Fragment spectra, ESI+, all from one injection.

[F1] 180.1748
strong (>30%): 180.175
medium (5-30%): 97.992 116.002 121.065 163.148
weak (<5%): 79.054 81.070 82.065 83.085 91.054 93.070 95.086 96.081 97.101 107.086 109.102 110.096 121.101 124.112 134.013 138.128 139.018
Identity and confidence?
The ion is C12H22N+. A better scan would help confirm this. RT 3.7 min.

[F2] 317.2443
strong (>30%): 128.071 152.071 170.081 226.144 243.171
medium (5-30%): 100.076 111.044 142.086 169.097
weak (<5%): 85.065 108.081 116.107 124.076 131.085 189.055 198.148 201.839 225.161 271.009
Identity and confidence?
Formula candidates: C16H33N2O4+ 0.68. If right, neutral C16H32N2O4, [M+H]+. Assuming C16H33N2O4+: peaks explained: 243.171 C12H23N2O3+, 170.081 C8H12NO3+, 169.097 C8H13N2O2+, 152.071 C8H10NO2+, 142.086 C7H12NO2+, 128.071 C6H10NO2+, 124.076 C7H10NO+, 116.107 C6H14NO+, 111.044 C6H7O2+, 100.076 C5H10NO+. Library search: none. RT 3.7 min.

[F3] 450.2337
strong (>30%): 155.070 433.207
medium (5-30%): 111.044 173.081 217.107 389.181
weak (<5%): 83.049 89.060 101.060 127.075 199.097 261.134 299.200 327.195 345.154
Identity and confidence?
[M+NH4]+ of C20H32O10, probably 1,4,7,14,17,20-hexaoxacyclohexacosane-8,13,21,26-tetrone, O=C1CCCCC(=O)OCCOCCOC(=O)CCCCC(=O)OCCOCCO1. Class: Carboxylic acids and derivatives. RT 3.8 min.
Chance of each structure for C20H32O10 [M+NH4]+: 1,4,7,14,17,20-hexaoxacyclohexacosane-8,13,21,26-tetrone, O=C1CCCCC(=O)OCCOCCOC(=O)CCCCC(=O)OCCOCCO1 (0.73); something else (0.27)
Peaks: 433.207 = C20H33O10+ loss of NH3; 389.181 = C18H29O9+ loss of C2H7NO; 217.107 = C10H17O5+; 173.081 = C8H13O4+; 155.070 = C8H11O3+; 111.044 = C6H7O2+

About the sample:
Sample origin: Amycolatopsis
Mass spectrometer: Q-Exactive
Study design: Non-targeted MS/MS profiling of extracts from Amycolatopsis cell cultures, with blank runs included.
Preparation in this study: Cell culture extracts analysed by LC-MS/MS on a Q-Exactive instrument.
Method: Q-Exactive LC-MS/MS
Material: cell culture extract
Study: Amycolatopsis Extracts
Tags: Amycolatopsis, LC-MS/MS, extracts
Accession: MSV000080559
